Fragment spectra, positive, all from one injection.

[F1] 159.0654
strong (>30%): 57.034 [C3H5O+] 159.065 [C7H11O4+ (precursor)] 55.935
medium (5-30%): 128.951 146.962 61.029 [C2H5O2+] 135.945 72.045 125.961 132.081 117.055 [C5H9O3+] 90.948 60.045 153.956
Call: Ion formula probably C7H11O4+. (p = 0.74). tR 2.6 min.
Ranked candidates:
Glyceryl diacetate, CC(=O)OCC(CO)OC(C)=O as [M+H-H2O]+ 28%
(3-acetyloxy-2-hydroxypropyl) acetate, CC(=O)OCC(O)COC(C)=O as [M+H-H2O]+ 6%
2-acetyloxyprop-1-enyl acetate, CC(=O)OC=C(C)OC(C)=O as [M+H]+ 3%
other 63%

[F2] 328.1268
strong (>30%): 328.127 [C15H19N3NaO4+ (precursor)] 70.065 [C4H8N+] 86.097 [C5H12N+] 84.081 [C5H10N+] 72.081 [C4H10N+] 129.102 [C6H13N2O+]
medium (5-30%): 253.165 120.081 [C8H10N+] 136.076 [C8H10NO+] 266.090 [C13H13N3NaO2+] 110.071 [C5H8N3+] 84.045 [C4H6NO+] 104.053 306.129
Call: Likely COC(=O)C(Cc1c[nH]c2ccccc12)NC(=O)C(N)CO or a close isomer (C15H19N3O4, [M+Na]+). Likely class: Carboxylic acids and derivatives. Another ion of the same compound would help confirm this. (p = 0.70). tR 2.6 min.

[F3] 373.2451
strong (>30%): 86.097 [C5H12N+] 129.102 [C6H13N2O+]
medium (5-30%): 70.066 [C4H8N+] 84.081 [C5H10N+] 242.150 [C11H20N3O3+] 72.081 [C4H10N+] 110.071 [C5H8N3+] 131.118 [C6H15N2O+] 197.129 [C10H17N2O2+] 132.102 [C6H14NO2+] 120.081 [C8H10N+] 84.045 [C4H6NO+] 243.133 [C11H19N2O4+] 225.124 [C11H17N2O3+]
Call: [M+H]+ of C17H32N4O5; a weak lead is Gln-Leu-Ile, CCC(C)C(NC(=O)C(CC(C)C)NC(=O)C(N)CCC(N)=O)C(=O)O or something close to it. (p = 0.51). tR 2.6 min.

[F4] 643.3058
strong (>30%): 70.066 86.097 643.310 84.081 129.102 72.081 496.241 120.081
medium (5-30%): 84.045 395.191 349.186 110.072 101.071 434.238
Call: By mass alone: 129.102 C6H13N2O+, 120.081 C8H10N+, 110.072 C5H8N3+, 101.071 C4H9N2O+, 86.097 C5H12N+, 84.081 C5H10N+, 84.045 C4H6NO+, 72.081 C4H10N+, 70.066 C4H8N+. Possible markers: 120.081 (phenylalanine immonium), 110.072 (histidine immonium), 86.097 (leucine or isoleucine immonium). Candidate ion formulas, none certain: C30H47N2O13+ (91% of fragment height). tR 2.6 min.

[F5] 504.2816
strong (>30%): 70.066 [C4H8N+] 86.097 [C5H12N+] 84.081 [C5H10N+] 129.102 [C6H13N2O+] 72.081 [C4H10N+] 110.071 [C5H8N3+] 120.081 [C8H10N+]
medium (5-30%): 217.134 [C13H17N2O+] 245.129 [C14H17N2O2+] 84.045 [C4H6NO+] 161.092 [C6H13N2O3+] 144.066 [C6H10NO3+] 260.161 [C11H22N3O4+] 74.060 [C3H8NO+]
Call: Ion formula probably C25H38N5O6+. (p = 0.69). tR 2.6 min.

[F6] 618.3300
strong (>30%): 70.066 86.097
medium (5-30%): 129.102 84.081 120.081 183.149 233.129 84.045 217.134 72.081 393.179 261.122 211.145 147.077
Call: By mass alone: 147.077 C5H11N2O3+, 129.102 C6H13N2O+, 120.081 C8H10N+, 86.097 C5H12N+, 84.081 C5H10N+, 84.045 C4H6NO+, 72.081 C4H10N+, 70.066 C4H8N+. Possible markers: 120.081 (phenylalanine immonium), 86.097 (leucine or isoleucine immonium), 84.081 (lysine or pipecolate immonium). tR 2.7 min.

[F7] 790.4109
strong (>30%): 120.081 [C8H10N+] 70.066 [C4H8N+] 300.192 [C14H26N3O4+] 169.097 [C8H13N2O2+] 276.135 [C14H18N3O3+] 165.102 [C9H13N2O+]
medium (5-30%): 86.097 [C5H12N+] 141.102 [C7H13N2O+] 101.071 [C4H9N2O+] 72.081 [C4H10N+] 84.045 [C4H6NO+] 198.088 [C8H12N3O3+] 199.072 [C8H11N2O4+] 216.098 [C8H14N3O4+]
Call: Ion formula probably C36H56N9O11+. (p = 0.68). tR 2.7 min.
Ranked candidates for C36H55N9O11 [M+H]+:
CC(C)CC(NC(=O)C(C)NC(=O)C1CCCN1C(=O)C(CO)NC(=O)C(CCC(N)=O)NC(=O)C(CCC(N)=O)NC(=O)C(N)Cc1ccccc1)C(=O)O (in silico) 11%
other 89%

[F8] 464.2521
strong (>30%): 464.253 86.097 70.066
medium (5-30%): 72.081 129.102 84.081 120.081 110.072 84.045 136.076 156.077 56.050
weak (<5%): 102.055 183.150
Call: By mass alone: 156.077 C6H10N3O2+, 136.076 C8H10NO+, 129.102 C6H13N2O+, 120.081 C8H10N+, 110.072 C5H8N3+, 102.055 C4H8NO2+, 86.097 C5H12N+, 84.081 C5H10N+, 84.045 C4H6NO+, 72.081 C4H10N+, 70.066 C4H8N+, 56.050 C3H6N+. Possible markers: 136.076 (tyrosine immonium), 120.081 (phenylalanine immonium), 110.072 (histidine immonium). tR 2.7 min.

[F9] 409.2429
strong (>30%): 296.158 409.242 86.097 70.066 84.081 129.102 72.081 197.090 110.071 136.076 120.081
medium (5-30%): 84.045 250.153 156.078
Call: By mass alone: 136.076 C8H10NO+, 129.102 C6H13N2O+, 120.081 C8H10N+, 110.071 C5H8N3+, 86.097 C5H12N+, 84.081 C5H10N+, 84.045 C4H6NO+, 72.081 C4H10N+, 70.066 C4H8N+. Possible markers: 136.076 (tyrosine immonium), 120.081 (phenylalanine immonium), 110.071 (histidine immonium). tR 2.7 min.

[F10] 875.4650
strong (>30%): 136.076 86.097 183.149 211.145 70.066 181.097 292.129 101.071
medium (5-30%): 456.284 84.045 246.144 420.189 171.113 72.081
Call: By mass alone: 171.113 C8H15N2O2+, 136.076 C8H10NO+, 101.071 C4H9N2O+, 86.097 C5H12N+, 84.045 C4H6NO+, 72.081 C4H10N+, 70.066 C4H8N+. Possible markers: 136.076 (tyrosine immonium), 86.097 (leucine or isoleucine immonium), 84.045 (glutamate or glutamine fragment). tR 2.7 min.

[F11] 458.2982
strong (>30%): 86.097 [C5H12N+] 72.081 [C4H10N+] 70.066 [C4H8N+] 129.102 [C6H13N2O+]
medium (5-30%): 185.165 [C10H21N2O+] 84.081 [C5H10N+] 246.145 [C10H20N3O4+] 229.119 [C10H17N2O4+] 212.092 [C10H14NO4+] 213.160 [C11H21N2O2+] 120.081 [C8H10N+] 87.056 [C3H7N2O+] 166.087 [C9H12NO2+] 110.071 [C5H8N3+]
Call: Likely formula C21H39N5O6 ([M+H]+, ion C21H40N5O6+). Likely class: Polypeptides. (p = 0.88). tR 2.7 min.

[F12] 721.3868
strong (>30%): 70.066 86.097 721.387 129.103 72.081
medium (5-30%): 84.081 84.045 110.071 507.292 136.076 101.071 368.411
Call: By mass alone: 136.076 C8H10NO+, 129.103 C6H13N2O+, 110.071 C5H8N3+, 101.071 C4H9N2O+, 86.097 C5H12N+, 84.081 C5H10N+, 84.045 C4H6NO+, 72.081 C4H10N+, 70.066 C4H8N+. Possible markers: 110.071 (histidine immonium), 86.097 (leucine or isoleucine immonium), 84.081 (lysine or pipecolate immonium). Candidate ion formulas, none certain: C32H57N4O14+ (96% of fragment height). tR 2.7 min.

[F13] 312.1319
strong (>30%): 312.132 [C15H19N3NaO3+ (precursor)]
medium (5-30%): 70.066 [C4H8N+] 120.081 [C8H10N+] 86.097 [C5H12N+] 84.081 [C5H10N+] 110.072 [C5H8N3+] 129.102 [C6H13N2O+] 72.081 [C4H10N+] 277.119
weak (<5%): 74.060 [C3H8NO+] 84.044 [C4H6NO+] 116.071 [C5H10NO2+] 136.076 [C8H10NO+] 166.063 [C10H9NNa+]
Call: Likely COC(=O)C(Cc1c[nH]c2ccccc12)NC(=O)C(C)N or a close isomer (C15H19N3O3, [M+Na]+). Likely class: Carboxylic acids and derivatives. Another ion of the same compound would help confirm this. (p = 0.72). tR 2.7 min.

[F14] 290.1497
strong (>30%): 202.087 [C12H12NO2+] 219.113 [C12H15N2O2+] 160.076 [C10H10NO+]
medium (5-30%): 132.081 [C9H10N+] 99.055 [C4H7N2O+] 86.097 [C5H12N+] 70.065 [C4H8N+] 187.087 [C11H11N2O+] 159.092 [C10H11N2+] 290.151 [C15H20N3O3+ (precursor)] 230.129 [C13H16N3O+]
weak (<5%): 120.081 [C8H10N+] 84.081 [C5H10N+] 203.090
Call: Likely COC(=O)C(Cc1c[nH]c2ccccc12)NC(=O)C(C)N or a close isomer (C15H19N3O3, [M+H]+). (p = 0.77). tR 2.7 min.
Ranked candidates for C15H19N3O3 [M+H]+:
COC(=O)C(Cc1c[nH]c2ccccc12)NC(=O)C(C)N 77%
other 23%

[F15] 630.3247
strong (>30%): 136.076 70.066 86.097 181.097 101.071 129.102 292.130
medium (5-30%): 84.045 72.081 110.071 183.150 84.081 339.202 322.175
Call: By mass alone: 136.076 C8H10NO+, 129.102 C6H13N2O+, 110.071 C5H8N3+, 101.071 C4H9N2O+, 86.097 C5H12N+, 84.081 C5H10N+, 84.045 C4H6NO+, 72.081 C4H10N+, 70.066 C4H8N+. Possible markers: 136.076 (tyrosine immonium), 110.071 (histidine immonium), 86.097 (leucine or isoleucine immonium). tR 2.7 min.

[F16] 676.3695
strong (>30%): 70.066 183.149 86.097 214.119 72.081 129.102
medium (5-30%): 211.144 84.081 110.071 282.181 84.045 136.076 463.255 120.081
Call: By mass alone: 136.076 C8H10NO+, 129.102 C6H13N2O+, 120.081 C8H10N+, 110.071 C5H8N3+, 86.097 C5H12N+, 84.081 C5H10N+, 84.045 C4H6NO+, 72.081 C4H10N+, 70.066 C4H8N+. Possible markers: 136.076 (tyrosine immonium), 110.071 (histidine immonium), 86.097 (leucine or isoleucine immonium). tR 2.7 min.

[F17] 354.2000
strong (>30%): 354.201 [C15H29N3NaO5+ (precursor)]
medium (5-30%): 324.190 [C14H27N3NaO4+] 86.097 [C5H12N+] 267.168 [C12H24N2NaO3+] 70.066 [C4H8N+] 129.102 [C6H13N2O+] 84.081 [C5H10N+] 72.081 [C4H10N+]
weak (<5%): 110.071 [C5H8N3+] 120.081 [C8H10N+] 182.129 [C9H16N3O+] 84.045 [C4H6NO+] 136.075 [C8H10NO+] 156.077 [C6H10N3O2+]
Call: Ion formula probably C15H29N3NaO5+. (p = 0.54). tR 2.7 min.

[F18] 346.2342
strong (>30%): 86.097 [C5H12N+] 187.144 [C9H19N2O2+] 70.066 [C4H8N+]
medium (5-30%): 215.140 [C10H19N2O3+] 142.123 [C8H16NO+] 233.150 [C10H21N2O4+] 74.060 [C3H8NO+] 84.081 [C5H10N+] 120.081 [C8H10N+] 129.103 [C6H13N2O+] 72.081 [C4H10N+] 152.107 [C9H14NO+] 132.102 [C6H14NO2+] 110.072 [C5H8N3+]
Call: [M+H]+ of C16H31N3O5; a weak lead is Thr-Leu-Ile, CCC(C)C(NC(=O)C(CC(C)C)NC(=O)C(N)C(C)O)C(=O)O or something close to it. Likely class: Polypeptides. (p = 0.52). tR 2.7 min.
Ranked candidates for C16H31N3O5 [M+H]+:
Thr-Ile-Ile, CCC(C)C(NC(=O)C(NC(=O)C(N)C(C)O)C(C)CC)C(=O)O 13%
Thr-Ile-Leu, CCC(C)C(NC(=O)C(N)C(C)O)C(=O)NC(CC(C)C)C(=O)O 7%
Thr-Leu-Ile, CCC(C)C(NC(=O)C(CC(C)C)NC(=O)C(N)C(C)O)C(=O)O 5%
other 75%

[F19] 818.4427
strong (>30%): 136.076 [C8H10NO+] 183.149 [C10H19N2O+] 70.065 [C4H8N+] 86.097 [C5H12N+] 211.144 [C11H19N2O2+] 181.097 [C9H13N2O2+] 101.071 [C4H9N2O+] 399.262 292.129 [C14H18N3O4+]
medium (5-30%): 84.045 [C4H6NO+] 420.188 189.124 [C8H17N2O3+] 275.102 208.108 [C10H14N3O2+]
Call: Ion formula probably C38H60N9O11+. (p = 0.55). tR 2.7 min.

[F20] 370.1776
strong (>30%): 370.178 [C20H24N3O4+ (precursor)]
medium (5-30%): 72.081 [C4H10N+] 84.081 [C5H10N+] 86.097 [C5H12N+] 129.102 [C6H13N2O+] 120.081 [C8H10N+] 70.066 [C4H8N+] 110.071 [C5H8N3+] 136.076 [C8H10NO+]
weak (<5%): 60.045 [C2H6NO+] 84.045 [C4H6NO+] 55.055 [C4H7+] 88.039 [C3H6NO2+] 56.050 [C3H6N+]
Call: Ion formula probably C20H24N3O4+. Another ion of the same compound would help confirm this. (p = 0.74). tR 2.8 min.

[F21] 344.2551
strong (>30%): 86.097 [C5H12N+] 185.165 [C10H21N2O+] 72.081 [C4H10N+]
medium (5-30%): 70.066 [C4H8N+] 213.160 [C11H21N2O2+] 231.171 [C11H23N2O3+] 84.081 [C5H10N+] 129.102 [C6H13N2O+]
weak (<5%): 120.081 110.072 69.070 132.103 245.187 87.100
Call: [M+H]+ of C17H33N3O4; a weak lead is Val-Leu-Ile, CCC(C)C(NC(=O)C(CC(C)C)NC(=O)C(N)C(C)C)C(=O)O or something close to it. Likely class: Polypeptides. (p = 0.52). tR 2.8 min.
Ranked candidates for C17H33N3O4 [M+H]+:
Val-Ile-Ile, CCC(C)C(NC(=O)C(NC(=O)C(N)C(C)C)C(C)CC)C(=O)O 6%
Val-Ile-Leu, CCC(C)C(NC(=O)C(N)C(C)C)C(=O)NC(CC(C)C)C(=O)O 4%
Val-Leu-Ile, CCC(C)C(NC(=O)C(CC(C)C)NC(=O)C(N)C(C)C)C(=O)O 3%
other 87%

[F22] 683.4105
strong (>30%): 70.066 [C4H8N+] 183.150 [C10H19N2O+] 211.144 [C11H19N2O2+] 72.081 [C4H10N+] 86.097 [C5H12N+] 87.055 [C3H7N2O+]
medium (5-30%): 399.261 171.113 [C8H15N2O2+] 285.156 310.213 [C16H28N3O3+] 129.102 [C6H13N2O+] 325.188 143.118 [C7H15N2O+] 495.292 [C23H39N6O6+]
Call: Ion formula probably C31H55N8O9+. (p = 0.69). tR 2.8 min.

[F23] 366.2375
strong (>30%): 366.237 [C17H33N3NaO4+ (precursor)] 86.097 [C5H12N+] 253.153 [C11H22N2NaO3+] 70.066 [C4H8N+]
medium (5-30%): 120.081 [C8H10N+] 166.087 [C9H12NO2+] 84.081 [C5H10N+] 173.129 [C8H17N2O2+] 129.102 [C6H13N2O+] 154.084 [C6H13NNaO2+] 72.081 [C4H10N+] 110.071 [C5H8N3+] 253.119 201.124 [C9H17N2O3+]
Call: Likely formula C17H33N3O4 ([M+Na]+, ion C17H33N3NaO4+). (p = 0.72). tR 2.8 min.

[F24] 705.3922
strong (>30%): 86.097 [C5H12N+] 70.065 [C4H8N+] 110.071 [C5H8N3+] 129.102 [C6H13N2O+] 72.081 [C4H10N+] 705.394 [C33H53N8O9+ (precursor)] 84.081 [C5H10N+]
medium (5-30%): 84.045 [C4H6NO+] 169.134 [C9H17N2O+] 101.071 [C4H9N2O+] 120.081 [C8H10N+] 279.143 131.118 [C6H15N2O+] 102.055 [C4H8NO2+]
Call: Ion formula probably C33H53N8O9+. Another ion of the same compound would help confirm this. (p = 0.62). tR 2.8 min.

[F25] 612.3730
strong (>30%): 70.066 [C4H8N+] 86.097 [C5H12N+] 72.081 [C4H10N+] 84.081 [C5H10N+] 129.102 [C6H13N2O+] 183.149 [C10H19N2O+]
medium (5-30%): 328.223 84.045 [C4H6NO+] 110.072 [C5H8N3+] 211.144 [C11H19N2O2+] 169.098 [C8H13N2O2+] 136.076 [C8H10NO+] 120.081 [C8H10N+] 101.071 [C4H9N2O+]
Call: Ion formula probably C28H50N7O8+. This scan alone may not settle the call. (p = 0.56). tR 2.8 min.

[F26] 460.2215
strong (>30%): 460.221 [C25H31N3NaO4+ (precursor)]
medium (5-30%): 86.097 [C5H12N+] 70.065 [C4H8N+] 129.102 [C6H13N2O+] 72.081 [C4H10N+] 84.081 [C5H10N+] 314.184 [C16H25N3NaO2+] 110.071 [C5H8N3+] 120.081 [C8H10N+] 84.045 [C4H6NO+] 136.076 [C8H10NO+]
weak (<5%): 161.093 [C6H13N2O3+] 169.026 [C9H6NaO2+] 144.065 [C6H10NO3+]
Call: Likely formula C25H31N3O4 ([M+Na]+, ion C25H31N3NaO4+). (p = 0.75). tR 2.8 min.
Ranked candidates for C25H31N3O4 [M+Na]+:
Dicoumaroyl Spermidine, O=C(C=Cc1ccc(O)cc1)NCCCCNCCCNC(=O)C=Cc1ccc(O)cc1 14%
O=C1CC(c2ccc(O)cc2)NCCCN(C(=O)C=Cc2ccc(O)cc2)CCCCN1 13%
Lunarine, O=C1CCC23C=CC(=O)NCCCCNCCCNC(=O)C=Cc4ccc(c2c4)OC3C1 8%
other 65%

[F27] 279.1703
strong (>30%): 120.081 [C8H10N+] 72.081 [C4H10N+] 180.102 [C10H14NO2+]
medium (5-30%): 86.097 [C5H12N+] 55.055 [C4H7+]
weak (<5%): 181.105 163.076 279.170 [C15H23N2O3+ (precursor)] 70.065 121.084 132.102 121.065 219.149
Call: [M+H]+ of C15H22N2O3; a weak lead is COC(=O)C(Cc1ccccc1)NC(=O)C(N)C(C)C or something close to it. (p = 0.59). tR 2.8 min.
Ranked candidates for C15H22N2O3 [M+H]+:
COC(=O)C(Cc1ccccc1)NC(=O)C(N)C(C)C 59%
methyl 2-(2-aminopentanoylamino)-3-phenylpropanoate, CCCC(N)C(=O)NC(Cc1ccccc1)C(=O)OC 8%
other 33%

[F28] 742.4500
strong (>30%): 86.097 [C5H12N+] 70.066 [C4H8N+] 101.071 [C4H9N2O+] 84.045 [C4H6NO+]
medium (5-30%): 110.071 [C5H8N3+] 136.076 [C8H10NO+] 129.102 [C6H13N2O+] 257.124 242.149 [C11H20N3O3+] 183.150 [C10H19N2O+] 240.098 [C10H14N3O4+] 239.115 [C10H15N4O3+] 72.081 [C4H10N+] 84.081 [C5H10N+]
Call: Ion formula probably C38H60N7O8+. This scan alone may not settle the call. (p = 0.76). tR 2.8 min.

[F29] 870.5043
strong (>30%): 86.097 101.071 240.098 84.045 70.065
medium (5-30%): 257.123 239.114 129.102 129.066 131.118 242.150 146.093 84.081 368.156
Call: By mass alone: 146.093 C5H12N3O2+, 131.118 C6H15N2O+, 129.102 C6H13N2O+, 129.066 C5H9N2O2+, 101.071 C4H9N2O+, 86.097 C5H12N+, 84.081 C5H10N+, 84.045 C4H6NO+, 70.065 C4H8N+. Possible markers: 86.097 (leucine or isoleucine immonium), 84.081 (lysine or pipecolate immonium), 84.045 (glutamate or glutamine fragment). tR 2.9 min.

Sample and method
Organism: Mus musculus
Instrument: Q Exactive
Extract: methanol-water (1:1)
Method: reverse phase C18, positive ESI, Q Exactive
Study: ABX 3D Mouse Plates 1-16
